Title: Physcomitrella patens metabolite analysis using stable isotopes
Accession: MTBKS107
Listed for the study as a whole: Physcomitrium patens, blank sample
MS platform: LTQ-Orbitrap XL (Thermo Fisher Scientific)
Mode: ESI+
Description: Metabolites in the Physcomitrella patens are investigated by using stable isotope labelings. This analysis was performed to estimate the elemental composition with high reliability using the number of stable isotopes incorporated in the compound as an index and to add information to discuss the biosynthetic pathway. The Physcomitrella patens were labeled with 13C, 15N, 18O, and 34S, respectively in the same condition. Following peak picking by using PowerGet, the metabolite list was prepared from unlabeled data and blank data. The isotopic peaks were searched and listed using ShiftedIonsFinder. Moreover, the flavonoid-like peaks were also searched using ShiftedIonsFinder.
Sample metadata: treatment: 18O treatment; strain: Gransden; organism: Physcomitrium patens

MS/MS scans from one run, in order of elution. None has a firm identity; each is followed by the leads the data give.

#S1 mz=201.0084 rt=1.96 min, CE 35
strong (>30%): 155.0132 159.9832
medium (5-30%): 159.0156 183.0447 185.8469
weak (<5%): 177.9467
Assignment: Reads as inorganic or metal-containing ion. This scan alone may not settle the call. Estimated probability 0.78.

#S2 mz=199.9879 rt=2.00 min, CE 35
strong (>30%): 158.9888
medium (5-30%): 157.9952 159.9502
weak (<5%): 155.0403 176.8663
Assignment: Reads as inorganic or metal-containing ion. This scan alone may not settle the call. Estimated probability 0.78.

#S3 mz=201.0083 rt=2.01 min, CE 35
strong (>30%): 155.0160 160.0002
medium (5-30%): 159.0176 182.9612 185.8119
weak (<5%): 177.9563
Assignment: Reads as inorganic or metal-containing ion. This scan alone may not settle the call. Estimated probability 0.78.

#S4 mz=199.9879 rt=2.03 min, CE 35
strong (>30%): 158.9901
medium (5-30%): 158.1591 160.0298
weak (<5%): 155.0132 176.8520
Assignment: Reads as inorganic or metal-containing ion. This scan alone may not settle the call. Estimated probability 0.78.

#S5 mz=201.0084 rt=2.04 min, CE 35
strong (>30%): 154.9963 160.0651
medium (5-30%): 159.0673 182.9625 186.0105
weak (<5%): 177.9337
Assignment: Reads as inorganic or metal-containing ion. This scan alone may not settle the call. Estimated probability 0.78.

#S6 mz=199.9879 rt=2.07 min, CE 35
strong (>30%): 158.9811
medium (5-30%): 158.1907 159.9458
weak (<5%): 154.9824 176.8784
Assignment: Reads as inorganic or metal-containing ion. Estimated probability 0.80.

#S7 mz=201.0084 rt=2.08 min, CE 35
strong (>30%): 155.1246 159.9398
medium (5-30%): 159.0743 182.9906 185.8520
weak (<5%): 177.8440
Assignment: Reads as inorganic or metal-containing ion. This scan alone may not settle the call. Estimated probability 0.78.

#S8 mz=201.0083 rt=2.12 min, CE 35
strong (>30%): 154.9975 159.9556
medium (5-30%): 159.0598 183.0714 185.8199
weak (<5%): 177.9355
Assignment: Reads as inorganic or metal-containing ion. This scan alone may not settle the call. Estimated probability 0.78.

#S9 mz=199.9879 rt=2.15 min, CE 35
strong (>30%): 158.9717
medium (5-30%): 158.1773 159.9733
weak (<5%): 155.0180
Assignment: Reads as inorganic or metal-containing ion. This scan alone may not settle the call. Estimated probability 0.78.

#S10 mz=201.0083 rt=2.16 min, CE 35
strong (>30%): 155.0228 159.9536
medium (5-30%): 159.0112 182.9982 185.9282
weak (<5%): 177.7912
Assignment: Reads as inorganic or metal-containing ion. This scan alone may not settle the call. Estimated probability 0.78.

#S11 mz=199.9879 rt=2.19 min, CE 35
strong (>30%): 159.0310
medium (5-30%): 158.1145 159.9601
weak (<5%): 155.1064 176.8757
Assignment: Reads as inorganic or metal-containing ion. This scan alone may not settle the call. Estimated probability 0.78.

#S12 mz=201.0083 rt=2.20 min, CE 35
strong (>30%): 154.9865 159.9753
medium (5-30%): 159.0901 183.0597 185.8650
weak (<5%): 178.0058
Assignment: Reads as inorganic or metal-containing ion. This scan alone may not settle the call. Estimated probability 0.78.

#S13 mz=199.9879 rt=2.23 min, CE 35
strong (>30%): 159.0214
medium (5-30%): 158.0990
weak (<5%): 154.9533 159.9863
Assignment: Reads as inorganic or metal-containing ion. This scan alone may not settle the call. Estimated probability 0.78.

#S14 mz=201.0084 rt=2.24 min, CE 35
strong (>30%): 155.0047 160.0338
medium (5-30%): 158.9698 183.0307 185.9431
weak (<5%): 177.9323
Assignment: Reads as inorganic or metal-containing ion. This scan alone may not settle the call. Estimated probability 0.78.

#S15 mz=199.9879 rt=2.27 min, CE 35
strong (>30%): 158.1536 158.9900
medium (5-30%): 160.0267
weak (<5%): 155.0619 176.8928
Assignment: Reads as inorganic or metal-containing ion. This scan alone may not settle the call. Estimated probability 0.78.

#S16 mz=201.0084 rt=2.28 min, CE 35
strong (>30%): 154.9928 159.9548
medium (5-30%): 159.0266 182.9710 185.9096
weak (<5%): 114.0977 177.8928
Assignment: Reads as inorganic or metal-containing ion. This scan alone may not settle the call. Estimated probability 0.78.
